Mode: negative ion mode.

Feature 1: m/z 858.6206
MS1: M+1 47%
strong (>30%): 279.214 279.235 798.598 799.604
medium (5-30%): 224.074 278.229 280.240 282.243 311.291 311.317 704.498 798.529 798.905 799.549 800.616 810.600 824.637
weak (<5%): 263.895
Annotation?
A weak lead: PC 38:2, C46H88NO8P, [M+HCOO]-. tR 308 s. Energy setting: 20.
Fragment ions: m/z 810.600 C46H85NO8P- loss of CH4O2; m/z 800.616 C45H87NO8P- loss of C2H2O2; m/z 799.549 C44H80O10P- loss of C3H9N; m/z 798.598 C45H85NO8P- loss of C2H4O2; m/z 282.243 C17H32NO2-; m/z 279.214 C21H27-

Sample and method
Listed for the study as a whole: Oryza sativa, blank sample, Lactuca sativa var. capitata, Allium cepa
Instrument: Waters Xevo G2 Q-Tof
Sample metadata: growth med: soil (promix and vermiculite); organism: Sesamum indicum; tissue: leaf, stem
Project: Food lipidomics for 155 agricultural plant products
